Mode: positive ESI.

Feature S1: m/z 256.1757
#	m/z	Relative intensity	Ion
1	89.0598	100	C4H9O2+
2	90.0630	5
3	111.0809	5	C7H11O+
4	133.0859	65	C6H13O3+
5	140.0683	14
6	151.0966	8	C6H15O4+
7	177.1123	9	C8H17O4+
8	239.1270	6
9	239.1488	68	C10H23O6+
10	240.1517	9
ID: Likely pentaethylene glycol, OCCOCCOCCOCCOCCO (C10H22O6, [M+NH4]+). RT 75 s.
Chance of each structure for C10H22O6 [M+NH4]+: 0.81 pentaethylene glycol, OCCOCCOCCOCCOCCO; 0.19 none of these

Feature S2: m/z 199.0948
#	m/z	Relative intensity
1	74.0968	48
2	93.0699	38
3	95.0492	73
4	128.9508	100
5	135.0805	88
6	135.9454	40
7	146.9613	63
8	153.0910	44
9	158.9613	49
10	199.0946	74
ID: Low-mass fragments fit 93.0699 C7H9+. RT 68 s.

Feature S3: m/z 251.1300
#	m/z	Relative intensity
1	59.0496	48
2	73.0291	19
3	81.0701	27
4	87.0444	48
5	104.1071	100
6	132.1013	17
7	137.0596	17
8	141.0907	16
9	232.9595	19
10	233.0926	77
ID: Low-mass fragments fit 87.0444 C4H7O2+, 81.0701 C6H9+, 73.0291 C3H5O2+, 59.0496 C3H7O+. RT 68 s.

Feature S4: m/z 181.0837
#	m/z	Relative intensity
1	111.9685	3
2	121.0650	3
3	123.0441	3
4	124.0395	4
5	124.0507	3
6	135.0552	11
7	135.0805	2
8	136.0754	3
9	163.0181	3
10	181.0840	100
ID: Ion formula probably C8H14NaO3+. This scan alone may not settle the call. RT 66 s.

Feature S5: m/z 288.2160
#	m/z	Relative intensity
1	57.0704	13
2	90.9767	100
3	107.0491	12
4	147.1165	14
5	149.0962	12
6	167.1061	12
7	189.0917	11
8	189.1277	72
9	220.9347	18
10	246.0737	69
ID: Ion formula probably C15H30NO4+. This scan alone may not settle the call. RT 74 s.

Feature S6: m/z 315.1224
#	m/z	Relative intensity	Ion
1	105.0335	15	C7H5O+ benzoyl
2	149.0598	100	C9H9O2+
3	150.0632	10
ID: Likely Diethylene glycol dibenzoate, O=C(OCCOCCOC(=O)c1ccccc1)c1ccccc1 (C18H18O5, [M+H]+). RT 75 s.
Chance of each structure for C18H18O5 [M+H]+: 0.84 Diethylene glycol dibenzoate, O=C(OCCOCCOC(=O)c1ccccc1)c1ccccc1; 0.16 none of these

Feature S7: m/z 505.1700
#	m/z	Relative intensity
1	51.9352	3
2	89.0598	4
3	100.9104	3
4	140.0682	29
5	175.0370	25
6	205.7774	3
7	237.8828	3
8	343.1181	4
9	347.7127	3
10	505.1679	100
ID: Ion formula probably C23H30NaO11+. This scan alone may not settle the call. RT 67 s.

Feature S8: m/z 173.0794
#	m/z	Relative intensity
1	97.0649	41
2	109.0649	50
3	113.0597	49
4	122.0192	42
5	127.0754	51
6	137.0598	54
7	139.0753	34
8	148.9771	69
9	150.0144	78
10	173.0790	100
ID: Not annotated. RT 70 s.

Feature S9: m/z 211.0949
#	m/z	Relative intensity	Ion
1	87.0442	12	C4H7O2+
2	89.0598	10	C4H9O2+
3	95.0857	5	C7H11+
4	105.0336	59	C7H5O+
5	133.1012	5	C10H13+
6	149.0598	100	C9H9O2+
7	150.0635	11
8	175.0965	5
9	195.1226	8
10	211.0941	14	precursor
ID: Ion formula probably C11H15O4+. This scan alone may not settle the call. RT 70 s.
Chance of each structure for C11H14O4 [M+H]+: 0.25 2-(2-Hydroxyethoxy)ethyl benzoate, O=C(OCCOCCO)c1ccccc1; 0.75 none of these

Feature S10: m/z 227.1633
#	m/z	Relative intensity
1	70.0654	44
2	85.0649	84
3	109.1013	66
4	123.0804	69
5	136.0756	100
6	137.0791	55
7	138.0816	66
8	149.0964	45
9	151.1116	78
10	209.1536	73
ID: Mass differences fit H2O to 209.1536. Low-mass fragments fit 109.1013 C8H13+. RT 75 s.

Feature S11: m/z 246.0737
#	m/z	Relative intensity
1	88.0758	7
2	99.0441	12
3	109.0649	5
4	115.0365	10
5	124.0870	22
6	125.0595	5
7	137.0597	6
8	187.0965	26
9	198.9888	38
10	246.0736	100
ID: Ion formula probably C11H13NNaO4+. This scan alone may not settle the call. RT 72 s.

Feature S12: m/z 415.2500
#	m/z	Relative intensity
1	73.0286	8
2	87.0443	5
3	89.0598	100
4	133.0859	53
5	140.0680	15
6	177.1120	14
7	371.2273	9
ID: Low-mass fragments fit 89.0598 C4H9O2+, 87.0443 C4H7O2+, 73.0286 C3H5O2+. Formula candidates: C22H39O5S+ (83% of fragment height). RT 69 s.

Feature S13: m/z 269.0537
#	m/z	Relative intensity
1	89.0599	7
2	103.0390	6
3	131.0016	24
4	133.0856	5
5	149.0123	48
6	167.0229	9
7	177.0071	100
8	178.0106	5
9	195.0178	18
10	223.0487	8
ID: Likely metal adduct ion. RT 72 s.

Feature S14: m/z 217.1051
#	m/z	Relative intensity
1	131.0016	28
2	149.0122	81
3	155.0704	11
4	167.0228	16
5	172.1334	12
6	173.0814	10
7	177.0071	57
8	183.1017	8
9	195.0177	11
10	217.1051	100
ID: Ion formula probably C9H14N4NaO+. This scan alone may not settle the call. Some main peaks are unassigned, so the spectrum may be mixed. RT 66 s.

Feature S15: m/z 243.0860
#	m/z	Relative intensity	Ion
1	102.0914	34
2	123.0438	27	C7H7O2+
3	140.0468	65	C7H8O3+•
4	141.0549	39	C7H9O3+
5	155.0704	100	C8H11O3+
6	169.0496	58	C8H9O4+
7	181.0497	66	C9H9O4+
8	193.1389	48
9	215.0593	31
10	243.0863	28	precursor
ID: Tentatively 2,3-dihydroxy-1-(4-hydroxy-3,5-dimethoxyphenyl)propan-1-one, COc1cc(C(=O)C(O)CO)cc(OC)c1O or a related isomer (C11H14O6, [M+H]+). Class: Organooxygen compounds. RT 69 s.
Chance of each structure for C11H14O6 [M+H]+: 0.41 2,3-dihydroxy-1-(4-hydroxy-3,5-dimethoxyphenyl)propan-1-one, COc1cc(C(=O)C(O)CO)cc(OC)c1O; 0.03 methyl 2-hydroxy-2-(4-hydroxy-3,5-dimethoxyphenyl)acetate, COC(=O)C(O)c1cc(OC)c(O)c(OC)c1; 0.56 none of these

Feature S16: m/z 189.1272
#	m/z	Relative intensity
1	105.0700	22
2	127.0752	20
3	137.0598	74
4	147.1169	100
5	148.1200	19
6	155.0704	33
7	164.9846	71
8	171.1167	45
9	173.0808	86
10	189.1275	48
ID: Ion formula probably C13H17O+. Some main peaks are unassigned, so the spectrum may be mixed. RT 74 s.

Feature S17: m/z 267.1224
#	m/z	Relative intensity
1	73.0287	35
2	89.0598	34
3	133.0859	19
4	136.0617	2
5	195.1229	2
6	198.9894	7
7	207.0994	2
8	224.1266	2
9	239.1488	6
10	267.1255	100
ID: Low-mass fragments fit 89.0598 C4H9O2+, 73.0287 C3H5O2+. Formula candidates: C14H19O5+ (63% of fragment height). RT 65 s.

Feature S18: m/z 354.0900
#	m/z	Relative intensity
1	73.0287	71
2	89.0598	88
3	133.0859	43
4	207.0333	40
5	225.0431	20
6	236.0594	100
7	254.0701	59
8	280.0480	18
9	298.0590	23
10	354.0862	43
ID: Low-mass fragments fit 89.0598 C4H9O2+, 73.0287 C3H5O2+. RT 70 s.

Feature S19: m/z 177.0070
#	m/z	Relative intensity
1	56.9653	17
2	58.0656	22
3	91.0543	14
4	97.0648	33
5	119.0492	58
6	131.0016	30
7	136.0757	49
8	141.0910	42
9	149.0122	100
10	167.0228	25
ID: Reads as calcium adduct ion (CaC4H9O5+). RT 69 s.

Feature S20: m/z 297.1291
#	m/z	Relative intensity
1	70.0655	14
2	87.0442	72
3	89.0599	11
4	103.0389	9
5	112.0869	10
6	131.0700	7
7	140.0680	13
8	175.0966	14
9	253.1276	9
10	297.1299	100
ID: Low-mass fragments fit 103.0389 C4H7O3+, 89.0599 C4H9O2+, 87.0442 C4H7O2+, 70.0655 C4H8N+. Formula candidates: C10H21N2O8+ (82% of fragment height). RT 71 s.

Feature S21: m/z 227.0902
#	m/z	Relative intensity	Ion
1	85.0650	47	C5H9O+
2	109.1012	65	C8H13+
3	123.0805	57	C8H11O+
4	136.0757	100
5	137.0790	43
6	138.0818	55
7	151.1117	63
8	184.0870	39
9	209.1537	70
10	227.0901	71	precursor
ID: Ion C11H15O5+, likely [M+H]+ of C11H14O5; structure open. This scan alone may not settle the call. RT 72 s.

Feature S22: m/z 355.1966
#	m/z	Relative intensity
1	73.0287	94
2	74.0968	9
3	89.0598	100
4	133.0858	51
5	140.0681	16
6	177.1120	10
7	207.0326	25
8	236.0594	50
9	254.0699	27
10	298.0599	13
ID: Low-mass fragments fit 89.0598 C4H9O2+, 74.0968 C4H12N+, 73.0287 C3H5O2+. RT 69 s.

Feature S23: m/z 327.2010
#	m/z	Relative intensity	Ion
1	89.0598	100	C4H9O2+
2	90.0631	4
3	133.0859	53	C6H13O3+
4	177.1122	12	C8H17O4+
5	283.1748	8	C12H27O7+
6	327.2014	6	precursor
ID: [M+H]+ of C14H30O8; best candidate, uncertain: heptaethylene glycol, OCCOCCOCCOCCOCCOCCOCCO. Class: Organooxygen compounds. RT 65 s.
Chance of each structure for C14H30O8 [M+H]+: 0.58 heptaethylene glycol, OCCOCCOCCOCCOCCOCCOCCO; 0.42 none of these

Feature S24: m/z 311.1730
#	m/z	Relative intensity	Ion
1	73.0288	62	C3H5O2+
2	74.0969	9
3	89.0598	100	C4H9O2+
4	133.0860	44	C6H13O3+
5	177.1127	11	C8H17O4+
6	238.0389	11
7	256.0502	8
8	283.1750	8	C12H27O7+
ID: Tentatively O=COCCOCCOCCOCCOCCOCCO or a related isomer (C13H26O8, [M+H]+). RT 73 s.
Chance of each structure for C13H26O8 [M+H]+: 0.40 O=COCCOCCOCCOCCOCCOCCO; 0.03 O=C(O)CCOCCOCCOCCOCCOCCO; 0.57 none of these

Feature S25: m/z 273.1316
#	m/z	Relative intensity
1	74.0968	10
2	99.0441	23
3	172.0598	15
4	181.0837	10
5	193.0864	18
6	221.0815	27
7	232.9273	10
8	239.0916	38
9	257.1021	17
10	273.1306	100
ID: Ion formula probably C11H22NaO6+. This ion alone may not settle the call. RT 76 s.

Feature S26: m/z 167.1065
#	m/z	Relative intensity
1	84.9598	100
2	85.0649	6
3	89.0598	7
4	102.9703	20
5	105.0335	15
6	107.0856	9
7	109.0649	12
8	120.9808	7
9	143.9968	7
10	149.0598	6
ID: Ion C10H15O2+, likely [M+H]+ of C10H14O2; structure open. Some main peaks are unassigned, so the spectrum may be mixed. RT 73 s.

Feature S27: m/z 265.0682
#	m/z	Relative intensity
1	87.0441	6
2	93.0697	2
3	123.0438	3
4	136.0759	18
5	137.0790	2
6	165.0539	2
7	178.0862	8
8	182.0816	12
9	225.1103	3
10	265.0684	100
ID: Ion formula probably C11H14NaO6+. This scan alone may not settle the call. RT 73 s.

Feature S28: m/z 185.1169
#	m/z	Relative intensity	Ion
1	84.0445	35
2	84.9598	100
3	85.0650	50	C5H9O+
4	107.0855	38	C8H11+
5	109.0649	47	C7H9O+
6	125.0598	50	C7H9O2+
7	125.0962	29	C8H13O+
8	126.0550	90
9	151.0755	29	C9H11O2+
10	167.1070	33	C10H15O2+
ID: Ion C10H17O3+, likely [M+H]+ of C10H16O3; structure open. RT 70 s.

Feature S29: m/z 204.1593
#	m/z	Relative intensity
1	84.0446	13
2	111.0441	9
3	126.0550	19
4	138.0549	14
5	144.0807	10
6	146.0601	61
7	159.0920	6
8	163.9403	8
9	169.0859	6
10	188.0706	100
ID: Ion formula probably C10H22NO3+. This scan alone may not settle the call. Some main peaks are unassigned, so the spectrum may be mixed. RT 65 s.

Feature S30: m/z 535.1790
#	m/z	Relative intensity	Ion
1	80.9379	6
2	167.7998	8
3	175.0367	54	C8H8NaO3+
4	210.8879	7
5	299.0607	14
6	357.3733	8
7	373.1279	16
8	452.0647	9
9	453.1907	7
10	535.1807	100	precursor
ID: Ion C24H32NaO12+, likely [M+Na]+ of C24H32O12; structure open. RT 70 s.

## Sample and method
Organism or sample type: Homo sapiens
Mass spectrometer: Q Exactive
This injection: material: feces; method: C18 reverse phase, positive ESI, Q Exactive; time: day 6; extract: ethanol-water (9:1)
Keywords: SEED, untargeted metabolomics, fecal
